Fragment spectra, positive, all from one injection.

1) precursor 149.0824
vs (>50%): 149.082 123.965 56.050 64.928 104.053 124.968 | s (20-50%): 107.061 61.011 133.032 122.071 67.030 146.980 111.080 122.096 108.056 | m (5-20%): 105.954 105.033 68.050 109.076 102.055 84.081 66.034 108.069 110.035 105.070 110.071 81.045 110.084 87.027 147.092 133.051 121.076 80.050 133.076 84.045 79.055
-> Best ion formula, uncertain: C7H9N4+. RT = 4.3 min

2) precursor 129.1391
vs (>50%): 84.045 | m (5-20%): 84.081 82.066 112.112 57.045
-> Ion formula C7H17N2+; adduct and structure open. Possibly formed in the source. Much of the strong signal is not assigned to this ion. RT = 1.7 min

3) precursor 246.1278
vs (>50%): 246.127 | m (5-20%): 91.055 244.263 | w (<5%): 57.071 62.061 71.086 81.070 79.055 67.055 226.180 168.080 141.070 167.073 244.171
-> Best ion formula, uncertain: C18H16N+. RT = 2.8 min.
Peak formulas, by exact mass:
- 57.071 C4H9+
- 67.055 C5H7+
- 79.055 C6H7+
- 81.070 C6H9+
- 91.055 C7H7+
- 141.070 C11H9+
- 168.080 C12H10N+
- 246.127 C18H16N+ (precursor)

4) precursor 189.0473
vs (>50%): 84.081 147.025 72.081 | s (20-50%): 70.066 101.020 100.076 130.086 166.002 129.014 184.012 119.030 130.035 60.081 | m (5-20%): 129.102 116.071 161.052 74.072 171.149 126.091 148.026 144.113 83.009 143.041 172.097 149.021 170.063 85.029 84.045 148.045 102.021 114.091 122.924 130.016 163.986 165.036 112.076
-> Precursor loses CO to 161.052. Small ions: 116.071 C5H10NO2+. RT = 0.3 min

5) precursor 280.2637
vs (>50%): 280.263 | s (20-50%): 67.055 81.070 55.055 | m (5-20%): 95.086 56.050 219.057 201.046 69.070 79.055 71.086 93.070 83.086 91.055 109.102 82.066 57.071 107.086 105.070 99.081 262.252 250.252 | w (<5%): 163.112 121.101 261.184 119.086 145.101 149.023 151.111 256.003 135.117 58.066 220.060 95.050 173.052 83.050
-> A weak lead: SPB 18:2;O2, C18H35NO2, [M+H-H2O]+. RT = 2.8 min.
Peak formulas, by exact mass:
- 55.055 C4H7+
- 56.050 C3H6N+
- 57.071 C4H9+
- 58.066 C3H8N+
- 67.055 C5H7+
- 69.070 C5H9+
- 71.086 C5H11+
- 79.055 C6H7+
- 81.070 C6H9+
- 82.066 C5H8N+
- 83.050 C5H7O+
- 83.086 C6H11+
- 91.055 C7H7+
- 93.070 C7H9+
- 95.050 C6H7O+
- 95.086 C7H11+
- 99.081 C6H11O+
- 105.070 C8H9+
- 107.086 C8H11+
- 109.102 C8H13+
- 119.086 C9H11+
- 121.101 C9H13+
- 135.117 C10H15+
- 145.101 C11H13+
- 151.111 C10H15O+
- 250.252 C17H32N+
- 262.252 C18H32N+
- 280.263 C18H34NO+ (precursor)

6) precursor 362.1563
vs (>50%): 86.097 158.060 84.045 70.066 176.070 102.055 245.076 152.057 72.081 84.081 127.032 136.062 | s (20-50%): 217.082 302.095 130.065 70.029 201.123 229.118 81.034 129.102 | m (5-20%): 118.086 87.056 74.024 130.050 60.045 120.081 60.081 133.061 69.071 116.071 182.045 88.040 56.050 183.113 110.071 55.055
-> Small ions: 130.065 C9H8N+, 130.050 C5H8NO3+, 120.081 C8H10N+, 118.086 C5H12NO2+, 116.071 C5H10NO2+, 110.071 C5H8N3+, 102.055 C4H8NO2+, 88.040 C3H6NO2+, 87.056 C3H7N2O+, 86.097 C5H12N+, 84.081 C5H10N+, 84.045 C4H6NO+, 81.034 C5H5O+, 74.024 C2H4NO2+, 72.081 C4H10N+, 70.066 C4H8N+, 70.029 C3H4NO+, 69.071 C5H9+, 60.081 C3H10N+, 60.045 C2H6NO+, 56.050 C3H6N+, 55.055 C4H7+. Possible markers: 130.065 (indole methylene), 120.081 (phenylalanine immonium), 86.097 (leucine or isoleucine immonium). RT = 0.7 min

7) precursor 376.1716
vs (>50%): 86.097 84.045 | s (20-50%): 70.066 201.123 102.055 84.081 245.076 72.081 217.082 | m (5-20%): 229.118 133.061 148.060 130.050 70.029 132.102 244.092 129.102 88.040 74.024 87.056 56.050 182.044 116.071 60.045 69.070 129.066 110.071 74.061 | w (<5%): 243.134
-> Ion C15H26N3O8+, likely [M+H]+ of C15H25N3O8; structure open. Likely class: Polypeptides. RT = 1.2 min.
Candidates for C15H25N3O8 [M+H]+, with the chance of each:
- Asp-Glu-Ile, CCC(C)C(NC(=O)C(CCC(=O)O)NC(=O)C(N)CC(=O)O)C(=O)O: 12%
- Asp-Glu-Leu, CC(C)CC(NC(=O)C(CCC(=O)O)NC(=O)C(N)CC(=O)O)C(=O)O: 10%
- Glu-Asp-Leu, CC(C)CC(NC(=O)C(CC(=O)O)NC(=O)C(N)CCC(=O)O)C(=O)O: 3%
- none of these: 75%
Peak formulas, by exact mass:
- 56.050 C3H6N+
- 60.045 C2H6NO+
- 69.070 C5H9+
- 70.029 C3H4NO+
- 70.066 C4H8N+
- 72.081 C4H10N+
- 74.024 C2H4NO2+
- 74.061 C3H8NO+
- 84.045 C4H6NO+
- 84.081 C5H10N+
- 86.097 C5H12N+
- 87.056 C3H7N2O+
- 88.040 C3H6NO2+
- 102.055 C4H8NO2+
- 110.071 C5H8N3+
- 116.071 C5H10NO2+
- 129.066 C5H9N2O2+
- 129.102 C6H13N2O+
- 130.050 C5H8NO3+
- 132.102 C6H14NO2+
- 133.061 C4H9N2O3+
- 148.060 C5H10NO4+
- 201.123 C9H17N2O3+
- 217.082 C8H13N2O5+
- 229.118 C10H17N2O4+
- 243.134 C11H19N2O4+

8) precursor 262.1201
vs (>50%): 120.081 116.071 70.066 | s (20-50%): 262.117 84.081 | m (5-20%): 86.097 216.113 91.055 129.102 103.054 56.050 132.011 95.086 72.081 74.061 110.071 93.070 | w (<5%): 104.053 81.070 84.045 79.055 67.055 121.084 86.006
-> Small ions: 120.081 C8H10N+, 116.071 C5H10NO2+, 110.071 C5H8N3+, 103.054 C8H7+, 95.086 C7H11+, 93.070 C7H9+, 91.055 C7H7+, 86.097 C5H12N+, 84.081 C5H10N+, 74.061 C3H8NO+, 72.081 C4H10N+, 70.066 C4H8N+, 56.050 C3H6N+. Possible markers: 120.081 (phenylalanine immonium), 84.081 (lysine or pipecolate immonium), 70.066 (proline immonium). Tentative formulas, best first: C11H21NO4P+, score 0.38; C13H16N3O3+, score 0.37. RT = 2.2 min

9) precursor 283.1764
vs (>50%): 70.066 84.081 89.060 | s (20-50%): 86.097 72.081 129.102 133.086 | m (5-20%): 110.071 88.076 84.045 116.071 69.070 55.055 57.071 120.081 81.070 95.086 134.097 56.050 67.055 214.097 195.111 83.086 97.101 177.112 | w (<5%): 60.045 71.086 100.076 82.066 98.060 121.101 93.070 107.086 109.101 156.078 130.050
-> Tentative formulas, best first: C13H23N4O3+, score 0.74. The first would be C13H22N4O3 as [M+H]+. Under C13H23N4O3+: fragments: 156.078 C6H10N3O2+, 134.097 C9H12N+, 130.050 C5H8NO3+, 129.102 C6H13N2O+, 121.101 C9H13+, 120.081 C8H10N+, 116.071 C5H10NO2+, 110.071 C5H8N3+, 109.101 C8H13+, 107.086 C8H11+, 100.076 C5H10NO+, 98.060 C5H8NO+, 97.101 C7H13+, 95.086 C7H11+, 93.070 C7H9+, 88.076 C4H10NO+, 86.097 C5H12N+, 84.081 C5H10N+, 84.045 C4H6NO+, 83.086 C6H11+, 82.066 C5H8N+, 81.070 C6H9+, 72.081 C4H10N+, 71.086 C5H11+, 70.066 C4H8N+, 69.070 C5H9+, 67.055 C5H7+, 60.045 C2H6NO+, 57.071 C4H9+, 56.050 C3H6N+, 55.055 C4H7+. RT = 2.2 min

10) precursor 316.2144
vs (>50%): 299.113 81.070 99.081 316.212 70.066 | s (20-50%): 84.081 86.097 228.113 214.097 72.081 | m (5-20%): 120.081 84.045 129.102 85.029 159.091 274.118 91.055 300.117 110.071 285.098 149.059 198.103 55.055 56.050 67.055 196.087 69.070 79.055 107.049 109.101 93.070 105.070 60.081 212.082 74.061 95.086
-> Small ions: 159.091 C10H11N2+, 110.071 C5H8N3+, 109.101 C8H13+, 107.049 C7H7O+, 105.070 C8H9+, 99.081 C6H11O+, 95.086 C7H11+, 93.070 C7H9+, 91.055 C7H7+, 86.097 C5H12N+, 85.029 C4H5O2+, 84.081 C5H10N+, 84.045 C4H6NO+, 81.070 C6H9+, 79.055 C6H7+, 74.061 C3H8NO+, 72.081 C4H10N+, 70.066 C4H8N+, 69.070 C5H9+, 67.055 C5H7+, 60.081 C3H10N+, 56.050 C3H6N+, 55.055 C4H7+. Possible markers: 86.097 (leucine or isoleucine immonium), 84.081 (lysine or pipecolate immonium), 70.066 (proline immonium). RT = 2.3 min

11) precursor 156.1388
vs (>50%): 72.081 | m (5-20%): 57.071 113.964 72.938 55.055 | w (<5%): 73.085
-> Ion C9H18NO+, likely [M+H]+ of C9H17NO; structure open. RT = 2.5 min.
Peak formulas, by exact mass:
- 55.055 C4H7+
- 57.071 C4H9+
- 72.081 C4H10N+

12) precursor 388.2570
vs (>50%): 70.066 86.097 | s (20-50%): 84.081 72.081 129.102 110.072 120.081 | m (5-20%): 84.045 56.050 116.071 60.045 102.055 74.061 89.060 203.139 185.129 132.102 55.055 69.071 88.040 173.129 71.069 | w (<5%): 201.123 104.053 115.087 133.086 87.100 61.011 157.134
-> Small ions: 120.081 C8H10N+, 116.071 C5H10NO2+, 110.072 C5H8N3+, 102.055 C4H8NO2+, 89.060 C4H9O2+, 88.040 C3H6NO2+, 86.097 C5H12N+, 84.081 C5H10N+, 84.045 C4H6NO+, 74.061 C3H8NO+, 72.081 C4H10N+, 70.066 C4H8N+, 69.071 C5H9+, 60.045 C2H6NO+, 56.050 C3H6N+, 55.055 C4H7+. Possible markers: 120.081 (phenylalanine immonium), 110.072 (histidine immonium), 86.097 (leucine or isoleucine immonium). Tentative formulas, best first: C17H34N5O5+, score 0.43. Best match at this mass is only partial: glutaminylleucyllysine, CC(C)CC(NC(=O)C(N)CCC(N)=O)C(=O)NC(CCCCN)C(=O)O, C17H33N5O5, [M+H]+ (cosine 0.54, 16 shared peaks). RT = 2.3 min

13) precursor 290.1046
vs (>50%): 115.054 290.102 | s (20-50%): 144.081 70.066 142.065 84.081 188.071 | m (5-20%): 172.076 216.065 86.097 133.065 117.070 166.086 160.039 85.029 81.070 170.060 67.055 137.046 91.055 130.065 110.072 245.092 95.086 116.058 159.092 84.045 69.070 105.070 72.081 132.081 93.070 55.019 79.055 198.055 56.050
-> Small ions: 159.092 C10H11N2+, 144.081 C10H10N+, 142.065 C10H8N+, 132.081 C9H10N+, 130.065 C9H8N+, 117.070 C9H9+, 115.054 C9H7+, 110.072 C5H8N3+, 105.070 C8H9+, 95.086 C7H11+, 93.070 C7H9+, 91.055 C7H7+, 86.097 C5H12N+, 85.029 C4H5O2+, 84.081 C5H10N+, 84.045 C4H6NO+, 81.070 C6H9+, 79.055 C6H7+, 72.081 C4H10N+, 70.066 C4H8N+, 69.070 C5H9+, 67.055 C5H7+, 56.050 C3H6N+, 55.019 C3H3O+. Possible markers: 84.081 (lysine or pipecolate immonium), 70.066 (proline immonium). Tentative formulas, best first: C13H13FN5O2+, score 0.10; C12H20NO5S+, score 0.09. RT = 2.3 min

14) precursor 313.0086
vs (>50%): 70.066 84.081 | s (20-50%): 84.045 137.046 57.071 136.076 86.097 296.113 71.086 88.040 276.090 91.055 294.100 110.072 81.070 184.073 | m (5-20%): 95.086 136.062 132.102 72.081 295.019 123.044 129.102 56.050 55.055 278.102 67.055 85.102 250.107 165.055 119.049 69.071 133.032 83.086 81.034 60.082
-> Small ions: 110.072 C5H8N3+, 95.086 C7H11+, 91.055 C7H7+, 88.040 C3H6NO2+, 86.097 C5H12N+, 85.102 C6H13+, 84.081 C5H10N+, 84.045 C4H6NO+, 83.086 C6H11+, 81.070 C6H9+, 81.034 C5H5O+, 72.081 C4H10N+, 71.086 C5H11+, 70.066 C4H8N+, 69.071 C5H9+, 67.055 C5H7+, 60.082 C3H10N+, 57.071 C4H9+, 56.050 C3H6N+, 55.055 C4H7+. Possible markers: 110.072 (histidine immonium), 91.055 (benzyl or tropylium), 84.081 (lysine or pipecolate immonium). RT = 0.4 min

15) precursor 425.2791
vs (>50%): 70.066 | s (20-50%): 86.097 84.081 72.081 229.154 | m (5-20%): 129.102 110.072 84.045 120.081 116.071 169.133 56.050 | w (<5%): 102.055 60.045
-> Small ions: 120.081 C8H10N+, 116.071 C5H10NO2+, 110.072 C5H8N3+, 86.097 C5H12N+, 84.081 C5H10N+, 84.045 C4H6NO+, 72.081 C4H10N+, 70.066 C4H8N+, 56.050 C3H6N+. Possible markers: 84.081 (lysine or pipecolate immonium), 70.066 (proline immonium). Tentative formulas, best first: C26H37N2O3+, score 0.22. RT = 2.3 min

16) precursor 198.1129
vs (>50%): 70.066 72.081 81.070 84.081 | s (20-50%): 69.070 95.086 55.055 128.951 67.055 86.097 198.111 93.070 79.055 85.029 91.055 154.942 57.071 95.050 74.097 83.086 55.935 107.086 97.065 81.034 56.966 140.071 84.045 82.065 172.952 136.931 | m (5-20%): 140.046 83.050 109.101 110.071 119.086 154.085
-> Best ion formula, uncertain: C10H16NO3+. RT = 0.7 min.
Peak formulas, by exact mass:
- 55.055 C4H7+
- 57.071 C4H9+
- 67.055 C5H7+
- 69.070 C5H9+
- 70.066 C4H8N+
- 72.081 C4H10N+
- 74.097 C4H12N+
- 79.055 C6H7+
- 81.034 C5H5O+
- 81.070 C6H9+
- 82.065 C5H8N+
- 83.050 C5H7O+
- 83.086 C6H11+
- 84.045 C4H6NO+
- 84.081 C5H10N+
- 85.029 C4H5O2+
- 86.097 C5H12N+
- 91.055 C7H7+
- 93.070 C7H9+
- 95.050 C6H7O+
- 95.086 C7H11+
- 97.065 C6H9O+
- 107.086 C8H11+
- 109.101 C8H13+
- 119.086 C9H11+
- 140.046 C7H8O3+•
- 140.071 C7H10NO2+
- 198.111 C10H16NO3+ (precursor)

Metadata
Organism or sample type: Mus musculus
Instrument: Q Exactive Plus
Sample: health: acute Chagas disease (T. cruzi infected); intestine segment position: C; material: large intestine tissue; time: 10 days of treatment; treatment: vehicle
Project: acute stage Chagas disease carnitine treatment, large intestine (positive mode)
